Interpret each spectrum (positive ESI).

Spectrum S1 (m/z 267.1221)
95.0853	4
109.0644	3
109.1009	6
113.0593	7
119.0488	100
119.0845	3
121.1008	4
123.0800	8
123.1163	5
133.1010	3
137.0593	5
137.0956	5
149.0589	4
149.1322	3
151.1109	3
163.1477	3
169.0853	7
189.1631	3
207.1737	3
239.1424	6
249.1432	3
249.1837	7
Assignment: Likely formula C14H18O5 ([M+H]+, ion C14H19O5+). It comes off at 575 s.
Annotated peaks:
  95.0853: C7H11+
  109.1009: C8H13+
  113.0593: C6H9O2+
  119.0488: C8H7O+
  121.1008: C9H13+
  123.0800: C8H11O+
  123.1163: C9H15+
  137.0593: C8H9O2+
  137.0956: C9H13O+
  169.0853: C9H13O3+ (loss of C5H6O2)

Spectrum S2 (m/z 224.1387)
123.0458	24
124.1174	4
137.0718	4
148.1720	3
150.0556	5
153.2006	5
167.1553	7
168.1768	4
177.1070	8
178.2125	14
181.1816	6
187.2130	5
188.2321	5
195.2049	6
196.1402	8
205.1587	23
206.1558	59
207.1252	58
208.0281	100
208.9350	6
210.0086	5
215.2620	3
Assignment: Ion formula C11H18N3O2+; adduct and structure open. A better scan would help confirm this. Some main peaks are unassigned, so the spectrum may be mixed. It comes off at 632 s.

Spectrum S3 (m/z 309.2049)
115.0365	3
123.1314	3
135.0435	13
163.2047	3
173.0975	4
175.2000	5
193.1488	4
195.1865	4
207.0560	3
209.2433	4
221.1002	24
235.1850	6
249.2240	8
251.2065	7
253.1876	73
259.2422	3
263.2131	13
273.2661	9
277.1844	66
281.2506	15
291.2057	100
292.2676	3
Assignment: Ion formula C18H29O4+; adduct and structure open. A better scan would help confirm this. Some main peaks are unassigned, so the spectrum may be mixed. It comes off at 545 s.

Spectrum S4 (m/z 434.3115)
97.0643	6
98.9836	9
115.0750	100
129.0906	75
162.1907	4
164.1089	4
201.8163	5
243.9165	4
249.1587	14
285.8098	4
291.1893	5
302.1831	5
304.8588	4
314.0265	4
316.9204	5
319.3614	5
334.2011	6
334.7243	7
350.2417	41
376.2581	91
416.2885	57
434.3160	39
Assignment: Unknown. It comes off at 549 s.

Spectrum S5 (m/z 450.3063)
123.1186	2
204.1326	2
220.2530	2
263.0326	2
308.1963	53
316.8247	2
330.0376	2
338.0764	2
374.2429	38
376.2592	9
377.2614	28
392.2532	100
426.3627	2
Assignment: No annotation. It comes off at 581 s.

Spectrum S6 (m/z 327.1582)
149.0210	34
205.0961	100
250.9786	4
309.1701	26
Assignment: Ion formula C20H23O4+; adduct and structure open. A better scan would help confirm this. Some main peaks are unassigned, so the spectrum may be mixed. It comes off at 574 s.

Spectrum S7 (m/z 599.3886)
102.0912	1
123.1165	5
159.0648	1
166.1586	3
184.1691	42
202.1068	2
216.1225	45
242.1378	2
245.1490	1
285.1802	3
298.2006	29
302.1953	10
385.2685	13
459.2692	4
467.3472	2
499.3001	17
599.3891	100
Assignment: Fragments with one fitting formula: 166.1586 C11H20N+, 123.1165 C9H15+. Candidate ion formulas, none certain: C31H55N2O9+ 0.30. It comes off at 588 s.

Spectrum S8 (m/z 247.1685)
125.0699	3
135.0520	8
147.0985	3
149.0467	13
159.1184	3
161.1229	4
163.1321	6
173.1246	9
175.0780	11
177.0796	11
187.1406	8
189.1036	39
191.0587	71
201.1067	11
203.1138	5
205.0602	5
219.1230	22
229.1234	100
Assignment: Ion formula C16H23O2+; adduct and structure open. A better scan would help confirm this. Some main peaks are unassigned, so the spectrum may be mixed. It comes off at 586 s.

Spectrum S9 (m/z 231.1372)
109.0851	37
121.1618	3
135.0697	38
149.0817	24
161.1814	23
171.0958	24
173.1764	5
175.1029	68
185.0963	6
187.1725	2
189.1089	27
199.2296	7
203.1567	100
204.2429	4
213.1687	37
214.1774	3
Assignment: Ion formula C15H19O2+; adduct and structure open. A better scan would help confirm this. Some main peaks are unassigned, so the spectrum may be mixed. It comes off at 548 s.

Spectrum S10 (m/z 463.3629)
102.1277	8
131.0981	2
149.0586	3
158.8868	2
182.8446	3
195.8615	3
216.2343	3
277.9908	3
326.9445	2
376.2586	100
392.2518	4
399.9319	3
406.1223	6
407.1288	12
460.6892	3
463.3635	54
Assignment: Fragments with one fitting formula: 102.1277 C6H16N+. Candidate ion formulas, none certain: C26H47N4O3+ 0.14. It comes off at 622 s.

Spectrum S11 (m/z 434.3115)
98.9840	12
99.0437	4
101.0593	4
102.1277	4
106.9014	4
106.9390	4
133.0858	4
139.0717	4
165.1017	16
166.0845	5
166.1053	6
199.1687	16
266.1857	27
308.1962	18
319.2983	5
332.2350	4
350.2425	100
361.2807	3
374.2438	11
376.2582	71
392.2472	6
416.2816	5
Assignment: Unknown. It comes off at 617 s.

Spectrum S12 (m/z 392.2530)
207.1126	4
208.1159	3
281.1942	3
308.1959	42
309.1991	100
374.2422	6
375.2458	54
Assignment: Ion formula C21H34N3O4+; adduct and structure open. A better scan would help confirm this. It comes off at 616 s.

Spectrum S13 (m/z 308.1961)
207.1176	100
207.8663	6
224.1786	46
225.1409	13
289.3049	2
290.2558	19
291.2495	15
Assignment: Tentative composition C16H26N3O3+. A better scan would help confirm this. Some main peaks are unassigned, so the spectrum may be mixed. It comes off at 584 s.

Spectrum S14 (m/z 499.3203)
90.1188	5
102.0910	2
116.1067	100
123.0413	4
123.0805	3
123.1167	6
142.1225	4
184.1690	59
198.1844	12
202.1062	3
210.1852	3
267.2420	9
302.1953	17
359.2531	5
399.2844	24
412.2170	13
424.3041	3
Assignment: Fragments with one fitting formula: 123.1167 C9H15+, 116.1067 C6H14NO+. It comes off at 559 s.

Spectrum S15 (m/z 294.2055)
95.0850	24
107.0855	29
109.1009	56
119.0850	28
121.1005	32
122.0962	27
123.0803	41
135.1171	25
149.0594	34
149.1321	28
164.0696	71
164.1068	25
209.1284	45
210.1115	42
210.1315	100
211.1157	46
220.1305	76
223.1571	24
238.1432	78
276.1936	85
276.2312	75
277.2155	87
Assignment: Tentative composition C17H28NO3+. It comes off at 612 s.
Annotated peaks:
  95.0850: C7H11+
  107.0855: C8H11+
  109.1009: C8H13+
  119.0850: C9H11+
  121.1005: C9H13+
  122.0962: C8H12N+
  123.0803: C8H11O+
  135.1171: C10H15+
  149.0594: C9H9O2+
  149.1321: C11H17+
  164.0696: C9H10NO2+
  164.1068: C10H14NO+
  210.1115: C11H16NO3+ (loss of C6H12)
  223.1571: C13H21NO2+•
  238.1432: C13H20NO3+ (loss of C4H8)

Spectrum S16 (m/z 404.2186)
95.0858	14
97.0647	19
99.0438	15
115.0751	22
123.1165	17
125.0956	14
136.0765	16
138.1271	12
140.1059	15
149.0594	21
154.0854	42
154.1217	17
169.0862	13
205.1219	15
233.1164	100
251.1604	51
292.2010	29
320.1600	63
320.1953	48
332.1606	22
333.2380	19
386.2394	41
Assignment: Fragments with one fitting formula: 169.0862 C9H13O3+, 138.1271 C9H16N+, 123.1165 C9H15+, 115.0751 C6H11O2+, 99.0438 C5H7O2+, 97.0647 C6H9O+, 95.0858 C7H11+. It comes off at 602 s.

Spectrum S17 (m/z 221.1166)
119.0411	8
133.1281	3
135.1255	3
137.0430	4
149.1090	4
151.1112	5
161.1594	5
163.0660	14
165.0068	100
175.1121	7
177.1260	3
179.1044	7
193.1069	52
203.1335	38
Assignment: Ion formula C13H17O3+; adduct and structure open. A better scan would help confirm this. Some main peaks are unassigned, so the spectrum may be mixed. It comes off at 601 s.

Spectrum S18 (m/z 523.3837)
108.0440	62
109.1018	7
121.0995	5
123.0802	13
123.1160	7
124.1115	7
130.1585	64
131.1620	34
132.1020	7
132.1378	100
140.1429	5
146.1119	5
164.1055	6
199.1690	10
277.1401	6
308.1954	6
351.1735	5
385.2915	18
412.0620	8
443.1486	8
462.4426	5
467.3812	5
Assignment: Fragments with one fitting formula: 140.1429 C9H18N+, 132.1378 C7H18NO+, 132.1020 C6H14NO2+, 130.1585 C8H20N+, 124.1115 C8H14N+, 123.1160 C9H15+, 123.0802 C8H11O+. It comes off at 597 s.

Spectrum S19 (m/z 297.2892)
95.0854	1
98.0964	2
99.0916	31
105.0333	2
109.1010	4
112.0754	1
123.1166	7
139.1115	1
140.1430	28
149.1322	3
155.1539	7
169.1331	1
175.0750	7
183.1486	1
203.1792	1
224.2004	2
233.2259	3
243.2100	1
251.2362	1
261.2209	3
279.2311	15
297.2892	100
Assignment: Likely formula C18H36N2O ([M+H]+, ion C18H37N2O+). It comes off at 609 s.
Structure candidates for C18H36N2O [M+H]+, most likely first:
  N-(2,2,6,6-tetramethylpiperidin-4-yl)nonanamide, CCCCCCCCC(=O)NC1CC(C)(C)NC(C)(C)C1, p=16%
  CC1(C)CC(OC2CC(C)(C)NC(C)(C)C2)CC(C)(C)N1, p=14%
  CC1(C)CCCC(C)(C)N1N1C(C)(C)CC(O)CC1(C)C, p=10%
  other, p=60%
Annotated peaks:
  98.0964: C6H12N+
  99.0916: C5H11N2+
  109.1010: C8H13+
  112.0754: C6H10NO+
  123.1166: C9H15+
  140.1430: C9H18N+
  149.1322: C11H17+
  155.1539: C9H19N2+
  183.1486: C10H19N2O+
  224.2004: C14H26NO+ (loss of C4H11N)
  233.2259: C17H29+ (loss of CH8N2O)
  297.2892: C18H37N2O+ precursor

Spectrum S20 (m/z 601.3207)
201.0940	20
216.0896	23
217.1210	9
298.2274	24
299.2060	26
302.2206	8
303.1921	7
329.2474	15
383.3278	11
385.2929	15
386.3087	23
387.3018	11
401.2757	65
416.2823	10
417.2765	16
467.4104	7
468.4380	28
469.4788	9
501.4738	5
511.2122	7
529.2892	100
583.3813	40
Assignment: Tentative composition C30H49O12+. A better scan would help confirm this. Some main peaks are unassigned, so the spectrum may be mixed. It comes off at 546 s.

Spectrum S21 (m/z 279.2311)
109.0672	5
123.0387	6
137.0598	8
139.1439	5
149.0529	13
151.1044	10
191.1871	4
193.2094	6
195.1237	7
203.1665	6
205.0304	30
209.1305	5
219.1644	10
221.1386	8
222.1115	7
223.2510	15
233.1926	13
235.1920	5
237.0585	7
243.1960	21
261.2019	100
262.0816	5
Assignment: Ion formula C18H31O2+; adduct and structure open. A better scan would help confirm this. Some main peaks are unassigned, so the spectrum may be mixed. It comes off at 621 s.

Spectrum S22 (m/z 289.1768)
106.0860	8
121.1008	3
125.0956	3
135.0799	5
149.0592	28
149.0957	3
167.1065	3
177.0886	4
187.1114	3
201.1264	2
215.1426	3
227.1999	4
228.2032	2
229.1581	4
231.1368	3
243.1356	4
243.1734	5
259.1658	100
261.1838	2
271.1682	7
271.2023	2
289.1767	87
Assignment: Precursor loses CH2O to 259.1658. Fragments with one fitting formula: 106.0860 C4H12NO2+. Candidate ion formulas, none certain: C16H26NaO3+ 0.09. It comes off at 561 s.

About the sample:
Source: Homo sapiens
Mass spectrometer: LTQ Orbitrap Velos
Run details: method: lipidomics LC-MS/MS, HSST3 column, positive mode; treatment: mock infection (control); time: 24 h; material: primary lung fibroblasts
Dataset: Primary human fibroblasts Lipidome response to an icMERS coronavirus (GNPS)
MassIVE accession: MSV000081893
